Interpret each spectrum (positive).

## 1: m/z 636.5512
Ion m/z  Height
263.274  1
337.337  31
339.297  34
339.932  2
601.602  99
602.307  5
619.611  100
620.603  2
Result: Composition C39H74NO5+; not identified further. A better scan would help confirm this. Much of the strong signal is not assigned to this ion. Retention 3415 s.

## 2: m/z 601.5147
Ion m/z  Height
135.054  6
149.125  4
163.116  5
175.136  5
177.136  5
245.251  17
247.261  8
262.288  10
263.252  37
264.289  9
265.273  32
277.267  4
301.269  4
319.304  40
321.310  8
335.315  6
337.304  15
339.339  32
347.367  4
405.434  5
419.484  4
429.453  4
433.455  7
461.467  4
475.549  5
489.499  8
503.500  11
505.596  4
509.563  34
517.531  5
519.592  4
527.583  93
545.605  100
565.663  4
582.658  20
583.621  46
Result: Best ion formula, uncertain: C39H69O4+. Much of the strong signal is not assigned to this ion. Retention 3418 s.

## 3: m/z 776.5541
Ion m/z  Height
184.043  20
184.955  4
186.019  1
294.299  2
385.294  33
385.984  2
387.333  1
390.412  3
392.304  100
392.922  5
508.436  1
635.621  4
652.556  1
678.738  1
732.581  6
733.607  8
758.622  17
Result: Composition C45H79NO7P+; not identified further. Likely class: Glycerophospholipids. A better scan would help confirm this. Retention 3422 s.

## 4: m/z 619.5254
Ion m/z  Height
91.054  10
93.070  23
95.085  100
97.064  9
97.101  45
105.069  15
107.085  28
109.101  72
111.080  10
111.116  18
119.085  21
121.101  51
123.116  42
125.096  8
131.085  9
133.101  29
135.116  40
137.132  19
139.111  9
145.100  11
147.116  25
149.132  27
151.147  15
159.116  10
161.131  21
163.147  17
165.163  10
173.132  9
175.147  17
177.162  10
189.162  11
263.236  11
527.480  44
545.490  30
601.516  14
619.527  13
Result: Best ion formula, uncertain: C39H71O5+. Retention 3423 s.
Fragment ions: m/z 91.054 C7H7+ | m/z 93.070 C7H9+ | m/z 95.085 C7H11+ | m/z 97.064 C6H9O+ | m/z 97.101 C7H13+ | m/z 105.069 C8H9+ | m/z 107.085 C8H11+ | m/z 109.101 C8H13+ | m/z 111.080 C7H11O+ | m/z 111.116 C8H15+ | m/z 119.085 C9H11+ | m/z 121.101 C9H13+ | m/z 123.116 C9H15+ | m/z 125.096 C8H13O+ | m/z 131.085 C10H11+ | m/z 133.101 C10H13+ | m/z 135.116 C10H15+ | m/z 137.132 C10H17+ | m/z 139.111 C9H15O+ | m/z 145.100 C11H13+ | m/z 147.116 C11H15+ | m/z 149.132 C11H17+ | m/z 151.147 C11H19+ | m/z 159.116 C12H15+ | m/z 161.131 C12H17+ | m/z 163.147 C12H19+ | m/z 165.163 C12H21+ | m/z 173.132 C13H17+ | m/z 175.147 C13H19+ | m/z 177.162 C13H21+ | m/z 189.162 C14H21+ | m/z 263.236 C18H31O+ | m/z 527.480 C36H63O2+ | m/z 545.490 C36H65O3+ | m/z 601.516 C39H69O4+ | m/z 619.527 C39H71O5+ (precursor)

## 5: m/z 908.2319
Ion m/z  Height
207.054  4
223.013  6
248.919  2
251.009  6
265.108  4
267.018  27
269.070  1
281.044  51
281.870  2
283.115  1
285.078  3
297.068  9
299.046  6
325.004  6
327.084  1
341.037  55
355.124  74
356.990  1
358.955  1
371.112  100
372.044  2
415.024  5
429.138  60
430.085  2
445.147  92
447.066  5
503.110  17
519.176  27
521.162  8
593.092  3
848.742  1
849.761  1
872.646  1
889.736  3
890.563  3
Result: Likely siloxane background ion. A better scan would help confirm this. Retention 3425 s.

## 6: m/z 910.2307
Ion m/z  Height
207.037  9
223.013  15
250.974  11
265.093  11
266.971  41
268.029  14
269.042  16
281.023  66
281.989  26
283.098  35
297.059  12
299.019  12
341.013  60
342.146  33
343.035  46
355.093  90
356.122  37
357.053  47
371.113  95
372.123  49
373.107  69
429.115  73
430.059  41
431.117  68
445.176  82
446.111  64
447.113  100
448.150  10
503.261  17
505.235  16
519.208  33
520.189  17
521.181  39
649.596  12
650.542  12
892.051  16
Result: Likely siloxane background ion. A better scan would help confirm this. Retention 3425 s.

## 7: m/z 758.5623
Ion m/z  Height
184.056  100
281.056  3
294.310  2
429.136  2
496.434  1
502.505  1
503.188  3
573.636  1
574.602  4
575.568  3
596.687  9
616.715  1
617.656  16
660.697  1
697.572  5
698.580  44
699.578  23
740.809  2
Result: Best ion formula, uncertain: C40H82NNaO8P+. Another ion of the same compound would help confirm this. Retention 3447 s.

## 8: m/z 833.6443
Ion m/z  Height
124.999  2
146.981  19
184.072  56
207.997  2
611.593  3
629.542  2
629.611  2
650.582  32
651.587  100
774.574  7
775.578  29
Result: Composition C47H91N2NaO6P+; not identified further. Likely class: Sphingolipids. Retention 3447 s.
Fragment ions: m/z 146.981 C2H5NaO4P+ | m/z 774.574 C44H82NNaO6P+ | m/z 775.578 C44H83NNaO6P+•

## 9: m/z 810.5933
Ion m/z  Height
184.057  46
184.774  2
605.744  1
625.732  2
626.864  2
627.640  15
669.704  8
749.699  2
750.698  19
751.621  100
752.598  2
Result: Best ion formula, uncertain: C46H85NO8P+. A better scan would help confirm this. Much of the strong signal is not assigned to this ion. Retention 3455 s.

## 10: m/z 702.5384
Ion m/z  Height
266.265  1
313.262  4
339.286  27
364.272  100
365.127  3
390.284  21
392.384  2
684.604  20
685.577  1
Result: Best ion formula, uncertain: C39H77NO7P+. Likely class: Glycerophospholipids. Retention 3458 s.

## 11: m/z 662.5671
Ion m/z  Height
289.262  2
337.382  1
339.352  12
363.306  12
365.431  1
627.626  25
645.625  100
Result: Composition C41H76NO5+; not identified further. A better scan would help confirm this. Much of the strong signal is not assigned to this ion. Retention 3468 s.

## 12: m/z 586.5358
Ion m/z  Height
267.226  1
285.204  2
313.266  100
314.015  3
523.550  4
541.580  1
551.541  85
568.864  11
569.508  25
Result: Best ion formula, uncertain: C35H72NO5+. A better scan would help confirm this. Much of the strong signal is not assigned to this ion. Retention 3494 s.

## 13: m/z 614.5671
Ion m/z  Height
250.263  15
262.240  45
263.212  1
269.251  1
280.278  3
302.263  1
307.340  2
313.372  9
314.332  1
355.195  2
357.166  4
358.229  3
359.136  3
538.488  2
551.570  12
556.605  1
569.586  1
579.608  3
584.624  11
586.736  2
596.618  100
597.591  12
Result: Best ion formula, uncertain: C37H76NO5+. A better scan would help confirm this. Much of the strong signal is not assigned to this ion. Retention 3497 s.

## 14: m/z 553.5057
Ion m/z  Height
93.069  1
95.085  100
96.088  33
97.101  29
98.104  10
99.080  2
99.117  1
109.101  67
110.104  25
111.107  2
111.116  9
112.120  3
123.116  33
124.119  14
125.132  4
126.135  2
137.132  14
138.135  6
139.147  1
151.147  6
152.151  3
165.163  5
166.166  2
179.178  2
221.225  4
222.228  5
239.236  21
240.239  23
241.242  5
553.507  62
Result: Fragments with one fitting formula: 151.147 C11H19+, 137.132 C10H17+, 123.116 C9H15+, 111.116 C8H15+, 109.101 C8H13+, 97.101 C7H13+, 95.085 C7H11+. Retention 3502 s.

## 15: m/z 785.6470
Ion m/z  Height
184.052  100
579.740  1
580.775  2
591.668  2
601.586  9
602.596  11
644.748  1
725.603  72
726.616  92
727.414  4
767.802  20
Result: Likely the lipid SM 40:2;O2 (C45H89N2O6P, [M+H]+). Retention 3503 s.

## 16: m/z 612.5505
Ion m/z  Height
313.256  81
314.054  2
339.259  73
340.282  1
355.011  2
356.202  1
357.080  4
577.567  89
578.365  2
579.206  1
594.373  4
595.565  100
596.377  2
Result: Best ion formula, uncertain: C37H74NO5+. A better scan would help confirm this. Much of the strong signal is not assigned to this ion. Retention 3510 s.

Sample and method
Species: Mus musculus
Acquired on: LTQ Orbitrap Velos Pro
Study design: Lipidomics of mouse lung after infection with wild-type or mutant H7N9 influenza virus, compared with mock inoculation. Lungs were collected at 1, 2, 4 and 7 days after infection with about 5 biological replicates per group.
Time: 7 days
Method: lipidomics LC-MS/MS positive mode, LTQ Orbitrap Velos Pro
Material: lung
Project: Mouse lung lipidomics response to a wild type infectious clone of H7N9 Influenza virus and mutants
